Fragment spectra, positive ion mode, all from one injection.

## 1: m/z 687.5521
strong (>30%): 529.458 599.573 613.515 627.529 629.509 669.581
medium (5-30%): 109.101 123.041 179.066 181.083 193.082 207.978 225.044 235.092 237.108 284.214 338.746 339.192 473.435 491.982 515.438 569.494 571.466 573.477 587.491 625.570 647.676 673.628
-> Reads as inorganic or metal-containing ion. Confidence 0.80. Observed at 727 s.

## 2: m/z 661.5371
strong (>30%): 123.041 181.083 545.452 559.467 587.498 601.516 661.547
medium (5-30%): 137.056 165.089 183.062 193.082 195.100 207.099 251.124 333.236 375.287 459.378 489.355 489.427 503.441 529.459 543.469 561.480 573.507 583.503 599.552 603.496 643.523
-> Neutral losses: H2O to 643.523, C2H4O2 to 601.516. Tentative formulas, best first: C39H74NaO6+ 0.10. Observed at 728 s.

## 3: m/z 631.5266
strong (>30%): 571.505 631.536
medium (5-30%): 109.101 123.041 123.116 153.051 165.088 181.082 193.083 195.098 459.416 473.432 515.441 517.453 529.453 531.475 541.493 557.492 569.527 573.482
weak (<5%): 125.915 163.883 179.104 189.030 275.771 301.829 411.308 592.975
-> Neutral losses: C2H4O2 to 571.505. Small ions: 123.116 C9H15+, 109.101 C8H13+. Observed at 729 s.

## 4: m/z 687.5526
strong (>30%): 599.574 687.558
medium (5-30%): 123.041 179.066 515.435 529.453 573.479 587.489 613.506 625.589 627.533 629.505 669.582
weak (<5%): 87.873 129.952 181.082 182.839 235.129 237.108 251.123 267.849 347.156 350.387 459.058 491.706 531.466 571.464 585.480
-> Reads as inorganic or metal-containing ion. A better scan would help confirm this. Confidence 0.78. Observed at 729 s.

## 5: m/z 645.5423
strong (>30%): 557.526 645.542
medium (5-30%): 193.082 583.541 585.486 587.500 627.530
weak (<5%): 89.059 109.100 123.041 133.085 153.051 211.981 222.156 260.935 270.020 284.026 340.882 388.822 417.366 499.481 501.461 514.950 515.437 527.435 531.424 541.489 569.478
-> Tentative composition C39H74NaO5+. Confidence 0.83. Observed at 732 s.
Peaks:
  109.100: C8H13+
  153.051: C6H10NaO3+
  193.082: C9H14NaO3+
  417.366: C26H50NaO2+
  499.481: C33H64NaO+
  501.461: C32H62NaO2+
  583.541: C38H72NaO2+
  585.486: C36H66NaO4+
  627.530: C39H72NaO4+
  645.542: precursor

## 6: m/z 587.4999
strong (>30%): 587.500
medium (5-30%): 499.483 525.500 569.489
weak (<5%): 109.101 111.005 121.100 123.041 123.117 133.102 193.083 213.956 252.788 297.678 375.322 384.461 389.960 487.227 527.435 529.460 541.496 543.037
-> Tentative composition C36H68NaO4+. Confidence 0.68. Observed at 734 s.
Peaks:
  109.101: C8H13+
  111.005: C3H4NaO3+
  193.083: C9H14NaO3+
  525.500: C35H66NaO+
  569.489: C36H66NaO3+
  587.500: precursor

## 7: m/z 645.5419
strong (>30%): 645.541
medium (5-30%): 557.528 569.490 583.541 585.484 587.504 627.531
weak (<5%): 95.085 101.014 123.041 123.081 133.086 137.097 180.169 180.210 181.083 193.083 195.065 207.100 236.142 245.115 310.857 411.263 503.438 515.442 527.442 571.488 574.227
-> Tentative composition C39H74NaO5+. Confidence 0.83. Observed at 735 s.
Peaks:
  95.085: C7H11+
  181.083: C8H14NaO3+
  193.083: C9H14NaO3+
  503.438: C31H60NaO3+
  515.442: C32H60NaO3+
  527.442: C33H60NaO3+
  583.541: C38H72NaO2+
  585.484: C36H66NaO4+
  627.531: C39H72NaO4+
  645.541: precursor

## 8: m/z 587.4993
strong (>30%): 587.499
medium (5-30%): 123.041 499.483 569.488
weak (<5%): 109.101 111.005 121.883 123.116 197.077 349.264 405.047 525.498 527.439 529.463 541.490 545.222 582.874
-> Tentative composition C36H68NaO4+. Confidence 0.68. Observed at 736 s.
Peaks:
  109.101: C8H13+
  111.005: C3H4NaO3+
  123.116: C9H15+
  525.498: C35H66NaO+
  527.439: C33H60NaO3+
  569.488: C36H66NaO3+
  587.499: precursor

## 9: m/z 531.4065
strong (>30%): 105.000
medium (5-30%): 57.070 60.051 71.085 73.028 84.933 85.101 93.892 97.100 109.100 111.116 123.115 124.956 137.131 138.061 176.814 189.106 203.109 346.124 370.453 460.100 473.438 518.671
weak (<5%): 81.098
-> [M+H]+ of C30H58O5S; probably Didodecyl 3,3'-sulphinylbispropionate, CCCCCCCCCCCCOC(=O)CC[S+]([O-])CCC(=O)OCCCCCCCCCCCC or a near isomer. Confidence 0.72. Observed at 738 s.
Peaks:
  57.070: C4H9+
  71.085: C5H11+
  73.028: C3H5O2+
  85.101: C6H13+
  97.100: C7H13+
  105.000: C3H5O2S+
  109.100: C8H13+
  111.116: C8H15+
  137.131: C10H17+
  203.109: C10H19O2S+
Chance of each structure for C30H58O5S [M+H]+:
  0.72 Didodecyl 3,3'-sulphinylbispropionate, CCCCCCCCCCCCOC(=O)CC[S+]([O-])CCC(=O)OCCCCCCCCCCCC
  0.28 other

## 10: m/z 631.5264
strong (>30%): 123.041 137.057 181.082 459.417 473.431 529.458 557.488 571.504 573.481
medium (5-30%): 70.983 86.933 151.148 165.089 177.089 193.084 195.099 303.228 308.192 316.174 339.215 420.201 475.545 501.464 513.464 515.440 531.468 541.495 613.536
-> Neutral losses: C2H4O2 to 571.504. Small ions: 151.148 C11H19+. Observed at 740 s.

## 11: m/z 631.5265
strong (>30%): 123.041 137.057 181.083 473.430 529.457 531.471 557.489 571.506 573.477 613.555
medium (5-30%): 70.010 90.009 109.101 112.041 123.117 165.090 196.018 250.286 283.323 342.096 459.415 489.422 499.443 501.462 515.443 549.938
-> Neutral losses: C2H4O2 to 571.506. Small ions: 123.117 C9H15+, 109.101 C8H13+. Observed at 742 s.

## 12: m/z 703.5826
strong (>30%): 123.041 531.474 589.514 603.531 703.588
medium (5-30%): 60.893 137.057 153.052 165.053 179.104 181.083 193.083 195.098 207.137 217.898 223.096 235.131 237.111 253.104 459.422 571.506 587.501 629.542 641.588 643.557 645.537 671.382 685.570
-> Neutral losses: H2O to 685.570. Tentative formulas, best first: C42H80NaO6+ 0.10. Observed at 749 s.

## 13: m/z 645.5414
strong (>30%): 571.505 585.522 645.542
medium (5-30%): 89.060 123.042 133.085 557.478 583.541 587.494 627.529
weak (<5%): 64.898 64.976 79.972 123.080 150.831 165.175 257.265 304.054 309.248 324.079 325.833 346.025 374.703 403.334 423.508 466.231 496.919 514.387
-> Tentative composition C39H74NaO5+. Confidence 0.63. Observed at 751 s.
Peaks:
  583.541: C38H72NaO2+
  627.529: C39H72NaO4+
  645.542: precursor

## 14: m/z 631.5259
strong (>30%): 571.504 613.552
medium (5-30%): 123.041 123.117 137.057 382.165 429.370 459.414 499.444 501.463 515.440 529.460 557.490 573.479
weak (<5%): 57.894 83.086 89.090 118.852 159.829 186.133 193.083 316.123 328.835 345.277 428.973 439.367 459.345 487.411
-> Neutral losses: C2H4O2 to 571.504. Small ions: 123.117 C9H15+. Observed at 752 s.

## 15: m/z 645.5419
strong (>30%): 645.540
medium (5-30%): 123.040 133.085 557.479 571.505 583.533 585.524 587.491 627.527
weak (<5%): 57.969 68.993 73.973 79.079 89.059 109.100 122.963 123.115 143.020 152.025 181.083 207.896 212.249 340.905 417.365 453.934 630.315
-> Tentative composition C39H74NaO5+. Confidence 0.63. Observed at 754 s.
Peaks:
  109.100: C8H13+
  181.083: C8H14NaO3+
  627.527: C39H72NaO4+
  645.540: precursor

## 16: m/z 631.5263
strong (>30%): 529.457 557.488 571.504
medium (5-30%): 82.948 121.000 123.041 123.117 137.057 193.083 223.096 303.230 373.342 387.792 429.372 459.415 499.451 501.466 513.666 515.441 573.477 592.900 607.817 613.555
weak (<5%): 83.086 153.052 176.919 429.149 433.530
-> Neutral losses: C2H4O2 to 571.504. Small ions: 123.117 C9H15+. Observed at 754 s.

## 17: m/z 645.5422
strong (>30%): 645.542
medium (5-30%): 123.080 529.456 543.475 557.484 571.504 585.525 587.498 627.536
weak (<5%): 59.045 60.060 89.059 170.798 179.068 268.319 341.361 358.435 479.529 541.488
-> Tentative composition C39H74NaO5+. Observed at 766 s.
Peaks:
  179.068: C8H12NaO3+
  529.456: C33H62NaO3+
  585.525: C39H69O3+
  645.542: precursor

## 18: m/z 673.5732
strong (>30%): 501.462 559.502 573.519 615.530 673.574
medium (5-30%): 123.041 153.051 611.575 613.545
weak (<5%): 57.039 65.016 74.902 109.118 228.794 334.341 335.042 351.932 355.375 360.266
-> Tentative composition C41H78NaO5+. Observed at 775 s.
Peaks:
  153.051: C6H10NaO3+
  559.502: C35H68NaO3+
  611.575: C40H76NaO2+
  673.574: precursor

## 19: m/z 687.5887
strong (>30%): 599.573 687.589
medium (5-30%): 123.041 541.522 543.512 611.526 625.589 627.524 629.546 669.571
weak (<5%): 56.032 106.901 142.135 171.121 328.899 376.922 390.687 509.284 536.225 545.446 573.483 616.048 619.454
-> Tentative formulas, best first: C39H79N2O7+ 0.10. Observed at 775 s.

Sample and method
MS platform: LTQ Orbitrap Elite
Run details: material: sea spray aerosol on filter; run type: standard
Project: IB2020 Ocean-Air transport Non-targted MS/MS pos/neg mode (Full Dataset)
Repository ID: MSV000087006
